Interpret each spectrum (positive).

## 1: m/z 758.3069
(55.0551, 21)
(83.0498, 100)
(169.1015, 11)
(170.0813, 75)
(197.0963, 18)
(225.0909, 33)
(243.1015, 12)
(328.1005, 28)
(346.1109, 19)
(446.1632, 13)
By mass alone: 169.1015 C13H13+, 83.0498 C5H7O+, 55.0551 C4H7+. Elutes at 363 s.

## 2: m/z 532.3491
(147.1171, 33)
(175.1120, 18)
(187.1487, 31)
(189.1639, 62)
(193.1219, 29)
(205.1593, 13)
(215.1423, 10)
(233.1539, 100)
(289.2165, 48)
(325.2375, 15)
Tentative formulas, best first: C27H50NO9+, score 0.54. Under C27H50NO9+: peaks explained: 325.2375 C19H33O4+, 289.2165 C19H29O2+, 233.1539 C15H21O2+, 215.1423 C15H19O+, 205.1593 C14H21O+, 193.1219 C12H17O2+, 189.1639 C14H21+, 187.1487 C14H19+, 175.1120 C12H15O+, 147.1171 C11H15+. Elutes at 367 s.

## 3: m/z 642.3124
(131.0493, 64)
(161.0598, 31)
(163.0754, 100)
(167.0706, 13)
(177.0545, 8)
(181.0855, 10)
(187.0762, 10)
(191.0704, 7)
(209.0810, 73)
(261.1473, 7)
Ion C31H48NO13+, likely [M+NH4]+ of C31H44O13; structure open. Another ion of the same compound would help confirm this. Elutes at 361 s.
Assigned peaks: 209.0810 = C11H13O4+; 191.0704 = C11H11O3+; 187.0762 = C12H11O2+; 181.0855 = C10H13O3+; 177.0545 = C10H9O3+; 167.0706 = C9H11O3+; 163.0754 = C10H11O2+; 161.0598 = C10H9O2+; 131.0493 = C9H7O+

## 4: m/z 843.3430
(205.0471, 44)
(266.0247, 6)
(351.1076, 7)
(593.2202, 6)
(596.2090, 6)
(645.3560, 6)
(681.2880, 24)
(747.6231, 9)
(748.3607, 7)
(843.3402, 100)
Tentative composition C42H52N4NaO13+. Another ion of the same compound would help confirm this. Elutes at 362 s.
Assigned peaks: 843.3402 = C42H52N4NaO13+ precursor; 748.3607 = C41H52N2O11+•; 205.0471 = C9H10NaO4+

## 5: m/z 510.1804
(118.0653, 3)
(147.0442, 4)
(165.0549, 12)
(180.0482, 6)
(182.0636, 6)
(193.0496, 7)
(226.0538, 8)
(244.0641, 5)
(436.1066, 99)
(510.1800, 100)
Tentative formulas, best first: C24H32NO9S+, score 0.08. Elutes at 361 s.

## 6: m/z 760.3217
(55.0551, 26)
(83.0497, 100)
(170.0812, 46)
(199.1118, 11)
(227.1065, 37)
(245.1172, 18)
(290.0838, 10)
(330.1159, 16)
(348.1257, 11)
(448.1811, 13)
By mass alone: 83.0497 C5H7O+, 55.0551 C4H7+. Elutes at 365 s.

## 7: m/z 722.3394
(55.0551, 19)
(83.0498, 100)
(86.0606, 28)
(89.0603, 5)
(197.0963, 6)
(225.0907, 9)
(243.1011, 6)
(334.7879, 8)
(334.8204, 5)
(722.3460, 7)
By mass alone: 89.0603 C4H9O2+, 86.0606 C4H8NO+, 83.0498 C5H7O+, 55.0551 C4H7+. Tentative formulas, best first: C36H52NO14+, score 0.44. Elutes at 368 s.

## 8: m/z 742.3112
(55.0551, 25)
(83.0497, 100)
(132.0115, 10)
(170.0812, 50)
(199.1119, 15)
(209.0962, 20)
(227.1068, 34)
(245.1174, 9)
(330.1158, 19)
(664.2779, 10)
By mass alone: 83.0497 C5H7O+, 55.0551 C4H7+. Elutes at 367 s.

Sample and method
Source: Arnoglossum plantagineum
Instrument: Orbitrap Fusion
Setting: botanical garden, adult live plants
Material: leaf
Project: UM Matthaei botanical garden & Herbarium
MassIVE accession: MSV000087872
